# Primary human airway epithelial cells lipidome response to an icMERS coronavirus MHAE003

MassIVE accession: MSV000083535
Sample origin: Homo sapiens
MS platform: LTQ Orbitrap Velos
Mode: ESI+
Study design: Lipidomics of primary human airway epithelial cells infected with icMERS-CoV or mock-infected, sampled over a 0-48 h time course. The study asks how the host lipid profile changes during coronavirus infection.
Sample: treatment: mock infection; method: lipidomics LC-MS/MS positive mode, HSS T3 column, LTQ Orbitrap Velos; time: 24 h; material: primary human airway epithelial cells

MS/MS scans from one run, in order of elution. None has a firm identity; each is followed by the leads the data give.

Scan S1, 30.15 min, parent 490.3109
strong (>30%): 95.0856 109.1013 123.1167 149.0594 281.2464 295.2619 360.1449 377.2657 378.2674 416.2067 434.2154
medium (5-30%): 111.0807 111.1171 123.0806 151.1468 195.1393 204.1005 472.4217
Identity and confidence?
Low-mass fragments fit 123.1167 C9H15+, 111.1171 C8H15+, 109.1013 C8H13+, 95.0856 C7H11+. Formula: undetermined. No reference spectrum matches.

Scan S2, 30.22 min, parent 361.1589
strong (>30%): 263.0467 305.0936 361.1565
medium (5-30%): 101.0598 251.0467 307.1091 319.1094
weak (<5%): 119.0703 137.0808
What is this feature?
Ranked ion formulas (unconfirmed): C19H25N2O3S+ (88% of fragment height). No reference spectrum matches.

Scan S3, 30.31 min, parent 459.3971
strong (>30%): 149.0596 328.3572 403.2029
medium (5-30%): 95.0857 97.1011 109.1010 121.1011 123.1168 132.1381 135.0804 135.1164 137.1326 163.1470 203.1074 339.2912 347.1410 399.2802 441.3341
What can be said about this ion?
Low-mass fragments fit 137.1326 C10H17+, 135.1164 C10H15+, 132.1381 C7H18NO+, 123.1168 C9H15+, 121.1011 C9H13+, 109.1010 C8H13+, 97.1011 C7H13+, 95.0857 C7H11+. Formula: undetermined. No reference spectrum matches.

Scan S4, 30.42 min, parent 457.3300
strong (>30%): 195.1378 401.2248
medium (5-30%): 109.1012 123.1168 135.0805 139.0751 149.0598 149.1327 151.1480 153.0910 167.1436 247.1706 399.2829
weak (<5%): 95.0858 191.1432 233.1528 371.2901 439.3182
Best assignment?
Tentative composition C29H45O4+. A better scan would help confirm this.
Fragment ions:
- 95.0858: C7H11+
- 109.1012: C8H13+
- 123.1168: C9H15+
- 135.0805: C9H11O+
- 139.0751: C8H11O2+
- 149.0598: C9H9O2+
- 149.1327: C11H17+
- 151.1480: C11H19+
- 153.0910: C9H13O2+
- 167.1436: C11H19O+
- 195.1378: C12H19O2+
- 247.1706: C16H23O2+
- 439.3182: C29H43O3+ (H2O lost)

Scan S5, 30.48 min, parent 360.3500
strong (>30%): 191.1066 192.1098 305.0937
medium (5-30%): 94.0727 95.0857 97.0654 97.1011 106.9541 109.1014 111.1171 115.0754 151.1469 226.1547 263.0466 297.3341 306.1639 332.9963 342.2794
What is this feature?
Low-mass fragments fit 111.1171 C8H15+, 109.1014 C8H13+, 97.1011 C7H13+, 97.0654 C6H9O+, 95.0857 C7H11+. Formula: undetermined. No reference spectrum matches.

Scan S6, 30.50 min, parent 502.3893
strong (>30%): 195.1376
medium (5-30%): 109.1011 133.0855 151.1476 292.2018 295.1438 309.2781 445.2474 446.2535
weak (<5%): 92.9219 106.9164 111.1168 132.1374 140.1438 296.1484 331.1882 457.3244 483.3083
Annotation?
Ranked ion formulas (unconfirmed): C31H52NO4+ (64% of fragment height). If C31H52NO4+: fragments: 331.1882 C20H27O4+, 309.2781 C20H37O2+, 195.1376 C12H19O2+, 151.1476 C11H19+, 109.1011 C8H13+. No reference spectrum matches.

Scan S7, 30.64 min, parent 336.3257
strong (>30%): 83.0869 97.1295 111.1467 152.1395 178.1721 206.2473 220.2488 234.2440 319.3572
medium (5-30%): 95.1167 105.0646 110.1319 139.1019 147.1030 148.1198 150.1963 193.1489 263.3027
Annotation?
Composition C22H42NO+; not identified further. A better scan would help confirm this. Much of the strong signal is not assigned to this ion.

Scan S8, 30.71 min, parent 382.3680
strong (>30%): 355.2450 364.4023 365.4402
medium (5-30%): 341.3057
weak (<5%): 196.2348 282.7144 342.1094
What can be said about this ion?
Tentative composition C24H48NO2+. Much of the strong signal is not assigned to this ion.

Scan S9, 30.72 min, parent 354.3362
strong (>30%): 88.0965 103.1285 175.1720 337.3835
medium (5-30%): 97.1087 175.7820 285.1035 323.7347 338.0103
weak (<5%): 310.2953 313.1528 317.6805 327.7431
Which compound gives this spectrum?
Tentative composition C22H44NO2+. Much of the strong signal is not assigned to this ion.

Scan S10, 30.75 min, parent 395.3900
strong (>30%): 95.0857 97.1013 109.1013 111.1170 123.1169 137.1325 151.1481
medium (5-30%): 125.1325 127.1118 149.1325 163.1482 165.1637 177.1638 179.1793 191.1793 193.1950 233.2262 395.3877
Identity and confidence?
Ion C26H51O2+, likely [M+H]+ of C26H50O2; structure open.
Fragment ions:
- 95.0857: C7H11+
- 97.1013: C7H13+
- 109.1013: C8H13+
- 111.1170: C8H15+
- 123.1169: C9H15+
- 125.1325: C9H17+
- 127.1118: C8H15O+
- 137.1325: C10H17+
- 149.1325: C11H17+
- 151.1481: C11H19+
- 163.1482: C12H19+
- 165.1637: C12H21+
- 177.1638: C13H21+
- 179.1793: C13H23+
- 191.1793: C14H23+
- 193.1950: C14H25+
- 395.3877: C26H51O2+ (precursor)

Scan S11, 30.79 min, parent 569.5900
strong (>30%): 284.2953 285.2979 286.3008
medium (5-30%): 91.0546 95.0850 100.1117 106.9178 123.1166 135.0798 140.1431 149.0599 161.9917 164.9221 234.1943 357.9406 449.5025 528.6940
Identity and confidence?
The ion at 285.2979 would be the monomer if this is a proton-bound dimer. Low-mass fragments fit 140.1431 C9H18N+, 123.1166 C9H15+, 100.1117 C6H14N+, 95.0850 C7H11+, 91.0546 C7H7+. Often a marker: 91.0546 (benzyl or tropylium); isomers are possible. Formula: undetermined. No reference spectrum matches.

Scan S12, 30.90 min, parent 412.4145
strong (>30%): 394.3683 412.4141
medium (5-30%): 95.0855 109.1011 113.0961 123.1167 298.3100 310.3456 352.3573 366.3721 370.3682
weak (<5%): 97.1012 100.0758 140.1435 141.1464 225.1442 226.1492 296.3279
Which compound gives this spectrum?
Tentative composition C26H54NO2+. A better scan would help confirm this.
Fragment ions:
- 95.0855: C7H11+
- 97.1012: C7H13+
- 100.0758: C5H10NO+
- 109.1011: C8H13+
- 113.0961: C7H13O+
- 123.1167: C9H15+
- 140.1435: C9H18N+
- 298.3100: C19H40NO+
- 310.3456: C21H44N+
- 352.3573: C23H46NO+ (C3H8O lost)
- 366.3721: C24H48NO+ (C2H6O lost)
- 370.3682: C23H48NO2+ (C3H6 lost)
- 412.4141: C26H54NO2+ (precursor)

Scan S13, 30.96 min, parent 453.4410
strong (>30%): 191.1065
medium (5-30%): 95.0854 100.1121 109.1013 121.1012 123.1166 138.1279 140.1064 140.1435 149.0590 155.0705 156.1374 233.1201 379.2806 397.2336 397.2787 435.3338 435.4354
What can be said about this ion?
Low-mass fragments fit 140.1435 C9H18N+, 138.1279 C9H16N+, 123.1166 C9H15+, 121.1012 C9H13+, 109.1013 C8H13+, 100.1121 C6H14N+, 95.0854 C7H11+. Formula: undetermined. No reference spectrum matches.

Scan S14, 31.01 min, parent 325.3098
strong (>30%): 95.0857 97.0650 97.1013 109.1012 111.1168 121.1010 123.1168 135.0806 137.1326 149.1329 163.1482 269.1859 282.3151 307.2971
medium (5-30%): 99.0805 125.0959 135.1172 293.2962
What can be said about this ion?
Ion C21H41O2+, likely [M+H]+ of C21H40O2; structure open.
Fragment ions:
- 95.0857: C7H11+
- 97.0650: C6H9O+
- 97.1013: C7H13+
- 99.0805: C6H11O+
- 109.1012: C8H13+
- 111.1168: C8H15+
- 121.1010: C9H13+
- 123.1168: C9H15+
- 125.0959: C8H13O+
- 135.1172: C10H15+
- 137.1326: C10H17+
- 149.1329: C11H17+
- 163.1482: C12H19+

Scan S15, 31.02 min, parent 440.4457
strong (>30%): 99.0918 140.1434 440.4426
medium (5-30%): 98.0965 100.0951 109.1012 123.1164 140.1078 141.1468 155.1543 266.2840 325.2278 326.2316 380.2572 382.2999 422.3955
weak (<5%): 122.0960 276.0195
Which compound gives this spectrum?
Low-mass fragments fit 155.1543 C9H19N2+, 140.1434 C9H18N+, 140.1078 C8H14NO+, 123.1164 C9H15+, 109.1012 C8H13+, 99.0918 C5H11N2+, 98.0965 C6H12N+. Formula: undetermined. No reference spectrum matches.

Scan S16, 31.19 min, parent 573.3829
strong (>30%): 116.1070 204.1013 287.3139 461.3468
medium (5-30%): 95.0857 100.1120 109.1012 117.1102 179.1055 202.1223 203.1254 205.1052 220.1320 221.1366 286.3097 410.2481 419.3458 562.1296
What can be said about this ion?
Low-mass fragments fit 109.1012 C8H13+, 100.1120 C6H14N+, 95.0857 C7H11+. Formula: undetermined. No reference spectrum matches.

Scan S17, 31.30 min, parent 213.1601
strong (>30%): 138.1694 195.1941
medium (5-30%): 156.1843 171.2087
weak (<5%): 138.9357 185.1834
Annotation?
Composition C11H21N2O2+; not identified further. A better scan would help confirm this. Much of the strong signal is not assigned to this ion.

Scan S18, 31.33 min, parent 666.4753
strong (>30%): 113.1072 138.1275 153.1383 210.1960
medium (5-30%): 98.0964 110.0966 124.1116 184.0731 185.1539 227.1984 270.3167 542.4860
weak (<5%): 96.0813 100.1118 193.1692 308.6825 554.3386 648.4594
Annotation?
Low-mass fragments fit 153.1383 C9H17N2+, 138.1275 C9H16N+, 124.1116 C8H14N+, 113.1072 C6H13N2+, 110.0966 C7H12N+, 98.0964 C6H12N+. Formula: undetermined. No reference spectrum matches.

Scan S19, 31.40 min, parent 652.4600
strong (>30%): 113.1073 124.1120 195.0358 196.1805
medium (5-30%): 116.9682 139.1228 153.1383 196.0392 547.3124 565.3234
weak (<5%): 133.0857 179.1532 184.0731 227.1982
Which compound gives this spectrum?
Low-mass fragments fit 153.1383 C9H17N2+, 139.1228 C8H15N2+, 124.1120 C8H14N+, 113.1073 C6H13N2+. Formula: undetermined. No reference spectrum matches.

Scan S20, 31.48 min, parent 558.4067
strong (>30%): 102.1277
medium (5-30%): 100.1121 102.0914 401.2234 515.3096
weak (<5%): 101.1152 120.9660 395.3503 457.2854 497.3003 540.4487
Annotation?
Low-mass fragments fit 102.1277 C6H16N+, 100.1121 C6H14N+. Formula: undetermined. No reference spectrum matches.

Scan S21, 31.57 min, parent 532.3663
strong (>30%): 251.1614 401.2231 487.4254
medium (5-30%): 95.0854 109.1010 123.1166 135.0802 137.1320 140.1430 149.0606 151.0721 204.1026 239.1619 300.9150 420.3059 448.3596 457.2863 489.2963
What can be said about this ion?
Low-mass fragments fit 140.1430 C9H18N+, 137.1320 C10H17+, 123.1166 C9H15+, 109.1010 C8H13+, 95.0854 C7H11+. Formula: undetermined. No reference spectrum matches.

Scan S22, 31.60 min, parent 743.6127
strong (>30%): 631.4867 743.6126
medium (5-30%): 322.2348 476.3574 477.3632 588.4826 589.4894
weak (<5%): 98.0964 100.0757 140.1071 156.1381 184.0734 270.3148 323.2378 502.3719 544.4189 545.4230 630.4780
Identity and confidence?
Ranked ion formulas (unconfirmed): C42H83N2O8+ (95% of fragment height). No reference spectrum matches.

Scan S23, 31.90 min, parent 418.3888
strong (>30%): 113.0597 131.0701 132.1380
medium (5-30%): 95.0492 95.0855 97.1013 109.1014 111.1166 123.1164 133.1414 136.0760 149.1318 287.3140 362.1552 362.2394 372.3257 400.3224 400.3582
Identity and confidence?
Ranked ion formulas (unconfirmed): C24H52NO4+ (72% of fragment height). If C24H52NO4+: main product ions: 149.1318 C11H17+, 131.0701 C6H11O3+, 123.1164 C9H15+, 113.0597 C6H9O2+, 111.1166 C8H15+, 109.1014 C8H13+, 97.1013 C7H13+, 95.0855 C7H11+, 95.0492 C6H7O+. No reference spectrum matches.

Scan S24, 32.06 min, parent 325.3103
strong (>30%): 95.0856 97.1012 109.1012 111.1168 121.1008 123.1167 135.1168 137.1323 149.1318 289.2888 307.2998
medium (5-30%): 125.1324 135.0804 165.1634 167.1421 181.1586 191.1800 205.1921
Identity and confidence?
Ion C21H41O2+, likely [M+H]+ of C21H40O2; structure open.
Fragment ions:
- 95.0856: C7H11+
- 97.1012: C7H13+
- 109.1012: C8H13+
- 111.1168: C8H15+
- 121.1008: C9H13+
- 123.1167: C9H15+
- 125.1324: C9H17+
- 135.1168: C10H15+
- 137.1323: C10H17+
- 149.1318: C11H17+
- 165.1634: C12H21+
- 167.1421: C11H19O+
- 181.1586: C12H21O+
- 289.2888: C21H37+ (2 H2O lost)
- 307.2998: C21H39O+ (H2O lost)

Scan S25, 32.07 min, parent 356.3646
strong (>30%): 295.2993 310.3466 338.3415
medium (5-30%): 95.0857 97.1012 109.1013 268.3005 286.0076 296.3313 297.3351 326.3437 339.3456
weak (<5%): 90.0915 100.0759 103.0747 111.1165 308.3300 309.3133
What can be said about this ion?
Low-mass fragments fit 109.1013 C8H13+, 97.1012 C7H13+, 95.0857 C7H11+. Formula: undetermined. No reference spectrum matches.
